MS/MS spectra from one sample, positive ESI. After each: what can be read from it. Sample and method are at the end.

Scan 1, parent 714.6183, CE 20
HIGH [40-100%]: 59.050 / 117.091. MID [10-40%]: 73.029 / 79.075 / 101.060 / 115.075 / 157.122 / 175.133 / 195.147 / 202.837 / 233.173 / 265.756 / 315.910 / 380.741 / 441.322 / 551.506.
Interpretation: Tentative composition C47H81NNaO2+. Another ion of the same compound would help confirm this. (p = 0.77). It comes off at 1298 s.
Annotated peaks: 157.122: C9H17O2+; 117.091: C6H13O2+; 115.075: C6H11O2+; 101.060: C5H9O2+; 73.029: C3H5O2+; 59.050: C3H7O+

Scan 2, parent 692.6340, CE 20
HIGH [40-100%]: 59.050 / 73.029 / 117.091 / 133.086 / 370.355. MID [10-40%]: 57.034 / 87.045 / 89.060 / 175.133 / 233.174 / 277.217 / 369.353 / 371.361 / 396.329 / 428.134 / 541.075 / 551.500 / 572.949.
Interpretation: C47H82NO2+; most likely C47H78O2 as [M+NH4]+. No structure assigned. (p = 0.79). It comes off at 1299 s.
Structure candidates for C47H78O2 [M+NH4]+, most likely first: CCCCCC=CCC=CCC=CCC=CCCCC(=O)OC1CCC2(C)C(CCC3C2CCC2(C)C(C(C)CCCC(C)C)CCC32)C1 (17%); not listed (83%)
Annotated peaks: 396.329: C27H42NO+; 369.353: C27H45+; 277.217: C18H29O2+; 117.091: C6H13O2+; 87.045: C4H7O2+; 73.029: C3H5O2+; 59.050: C3H7O+; 57.034: C3H5O+

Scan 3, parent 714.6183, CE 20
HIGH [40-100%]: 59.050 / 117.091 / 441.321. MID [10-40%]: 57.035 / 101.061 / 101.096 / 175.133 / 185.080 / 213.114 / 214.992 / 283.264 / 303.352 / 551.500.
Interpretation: Tentative composition C47H81NNaO2+. Another ion of the same compound would help confirm this. (p = 0.78). It comes off at 1300 s.
Annotated peaks: 283.264: C18H35O2+; 117.091: C6H13O2+; 101.096: C6H13O+; 101.061: C5H9O2+; 59.050: C3H7O+; 57.035: C3H5O+

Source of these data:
Species: Homo sapiens
Instrument: Thermo Q Exactive Plus Orbitrap
Material: adipose tissue
Clinical group: lean
Sample metadata: depot location: Visceral
Study: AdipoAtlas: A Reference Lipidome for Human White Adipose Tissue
